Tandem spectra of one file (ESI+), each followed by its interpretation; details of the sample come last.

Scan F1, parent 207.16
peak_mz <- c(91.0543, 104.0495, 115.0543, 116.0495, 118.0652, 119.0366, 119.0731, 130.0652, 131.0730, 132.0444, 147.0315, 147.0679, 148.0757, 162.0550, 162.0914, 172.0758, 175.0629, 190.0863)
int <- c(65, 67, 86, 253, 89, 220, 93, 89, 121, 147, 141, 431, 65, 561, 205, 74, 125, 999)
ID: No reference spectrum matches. Formula: undetermined. Small ions: 118.0652 C8H8N+, 104.0495 C7H6N+. Observed at 778 s.

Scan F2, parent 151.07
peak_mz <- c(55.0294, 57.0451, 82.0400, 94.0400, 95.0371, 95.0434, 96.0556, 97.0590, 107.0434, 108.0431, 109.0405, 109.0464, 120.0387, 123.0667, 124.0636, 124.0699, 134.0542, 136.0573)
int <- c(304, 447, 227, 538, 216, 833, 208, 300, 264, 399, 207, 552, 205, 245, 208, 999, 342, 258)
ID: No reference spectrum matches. Formula: undetermined. Small ions: 82.0400 C3H4N3+, 57.0451 C2H5N2+. Observed at 778 s.

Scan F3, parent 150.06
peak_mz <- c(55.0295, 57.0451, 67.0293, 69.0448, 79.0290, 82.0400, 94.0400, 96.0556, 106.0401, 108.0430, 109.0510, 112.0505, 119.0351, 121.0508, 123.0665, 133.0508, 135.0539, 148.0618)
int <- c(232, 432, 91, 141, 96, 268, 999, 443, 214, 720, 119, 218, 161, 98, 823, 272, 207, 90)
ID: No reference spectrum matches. Formula: undetermined. Observed at 791 s.

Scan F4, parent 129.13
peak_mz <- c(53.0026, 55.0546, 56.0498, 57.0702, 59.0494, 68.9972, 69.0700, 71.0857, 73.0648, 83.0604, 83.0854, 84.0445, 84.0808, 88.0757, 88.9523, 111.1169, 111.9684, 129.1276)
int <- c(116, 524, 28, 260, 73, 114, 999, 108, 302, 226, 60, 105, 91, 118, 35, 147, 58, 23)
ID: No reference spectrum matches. Formula: undetermined. Observed at 789 s.

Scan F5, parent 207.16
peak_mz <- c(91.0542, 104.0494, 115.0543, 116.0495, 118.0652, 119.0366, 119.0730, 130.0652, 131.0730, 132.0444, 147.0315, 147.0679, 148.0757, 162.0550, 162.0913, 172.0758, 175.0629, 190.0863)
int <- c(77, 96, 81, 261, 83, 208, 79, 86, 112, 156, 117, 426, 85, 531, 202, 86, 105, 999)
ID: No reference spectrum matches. Formula: undetermined. Small ions: 118.0652 C8H8N+, 104.0494 C7H6N+. Observed at 790 s.

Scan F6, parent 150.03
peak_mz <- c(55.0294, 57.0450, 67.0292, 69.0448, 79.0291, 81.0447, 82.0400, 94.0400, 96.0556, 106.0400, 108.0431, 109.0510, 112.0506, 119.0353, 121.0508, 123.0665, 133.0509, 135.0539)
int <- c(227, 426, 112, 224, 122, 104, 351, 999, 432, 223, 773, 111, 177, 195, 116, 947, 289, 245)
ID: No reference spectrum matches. Formula: undetermined. Small ions: 106.0400 C5H4N3+, 94.0400 C4H4N3+, 55.0294 C2H3N2+. Observed at 784 s.

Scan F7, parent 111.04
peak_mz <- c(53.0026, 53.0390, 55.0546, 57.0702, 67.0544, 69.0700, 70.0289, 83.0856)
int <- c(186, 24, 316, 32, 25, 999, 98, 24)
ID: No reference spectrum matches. Formula: undetermined. Observed at 779 s.

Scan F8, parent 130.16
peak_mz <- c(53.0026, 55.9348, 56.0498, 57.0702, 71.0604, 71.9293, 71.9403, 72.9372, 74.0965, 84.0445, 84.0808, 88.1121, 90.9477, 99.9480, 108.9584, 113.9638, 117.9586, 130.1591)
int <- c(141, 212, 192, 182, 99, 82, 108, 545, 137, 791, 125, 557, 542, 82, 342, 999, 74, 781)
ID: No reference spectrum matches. Formula: undetermined. Small ions: 88.1121 C5H14N+, 74.0965 C4H12N+, 57.0702 C4H9+. Observed at 793 s.

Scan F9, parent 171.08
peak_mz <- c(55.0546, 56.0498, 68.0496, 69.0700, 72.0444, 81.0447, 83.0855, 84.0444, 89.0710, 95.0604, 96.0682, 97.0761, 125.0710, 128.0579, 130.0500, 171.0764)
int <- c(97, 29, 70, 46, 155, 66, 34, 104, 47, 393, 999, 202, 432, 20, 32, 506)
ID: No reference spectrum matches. Formula: undetermined. Small ions: 55.0546 C4H7+. Observed at 783 s.

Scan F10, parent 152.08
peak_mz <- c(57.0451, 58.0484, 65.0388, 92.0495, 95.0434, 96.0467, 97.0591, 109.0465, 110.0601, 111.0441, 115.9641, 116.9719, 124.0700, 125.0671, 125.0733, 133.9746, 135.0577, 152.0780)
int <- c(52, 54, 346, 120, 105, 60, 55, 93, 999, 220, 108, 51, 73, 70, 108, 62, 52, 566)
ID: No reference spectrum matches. Formula: undetermined. Small ions: 110.0601 C6H8NO+, 92.0495 C6H6N+, 57.0451 C2H5N2+. Observed at 779 s.

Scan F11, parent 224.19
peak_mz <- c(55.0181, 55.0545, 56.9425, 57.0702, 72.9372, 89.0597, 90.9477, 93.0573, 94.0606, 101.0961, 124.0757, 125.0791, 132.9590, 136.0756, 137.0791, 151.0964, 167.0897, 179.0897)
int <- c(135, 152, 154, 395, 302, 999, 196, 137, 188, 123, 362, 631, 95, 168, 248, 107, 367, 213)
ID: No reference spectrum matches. Formula: undetermined. Observed at 785 s.

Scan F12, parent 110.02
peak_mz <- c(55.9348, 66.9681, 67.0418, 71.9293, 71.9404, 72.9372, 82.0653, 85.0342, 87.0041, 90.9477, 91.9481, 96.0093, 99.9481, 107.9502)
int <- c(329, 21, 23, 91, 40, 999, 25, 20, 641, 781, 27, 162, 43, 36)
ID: Reads as inorganic or metal-containing ion. Estimated probability 0.80. Observed at 792 s.

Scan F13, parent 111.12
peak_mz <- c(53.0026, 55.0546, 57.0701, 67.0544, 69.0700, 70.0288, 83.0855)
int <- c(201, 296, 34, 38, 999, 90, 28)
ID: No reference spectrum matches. Formula: undetermined. Observed at 792 s.

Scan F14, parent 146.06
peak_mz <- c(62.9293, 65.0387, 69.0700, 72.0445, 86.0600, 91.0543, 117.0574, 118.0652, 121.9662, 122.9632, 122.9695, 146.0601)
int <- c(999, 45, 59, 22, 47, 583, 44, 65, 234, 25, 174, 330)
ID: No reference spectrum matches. Formula: undetermined. Small ions: 118.0652 C8H8N+, 91.0543 C7H7+, 69.0700 C5H9+. Possible markers: 91.0543 (benzyl or tropylium). Observed at 785 s.

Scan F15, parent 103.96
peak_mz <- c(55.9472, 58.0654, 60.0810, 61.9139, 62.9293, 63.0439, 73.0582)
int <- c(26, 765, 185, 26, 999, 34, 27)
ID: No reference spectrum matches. Formula: undetermined. Observed at 777 s.

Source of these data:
Instrument: Q Exactive
Run type: standard
Material: metabolite standard mixture 2 (amino acids, organic acids, sugars, lactones, carnitine, choline)
Method: MS/MS fragmentation, positive mode
Data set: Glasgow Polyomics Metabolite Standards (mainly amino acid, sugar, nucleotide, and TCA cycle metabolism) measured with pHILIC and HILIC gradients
Tags: Metabolite Standards, Reference Compounds, Amino acids, Sugars, TCA cycle intermediates, pHILIC
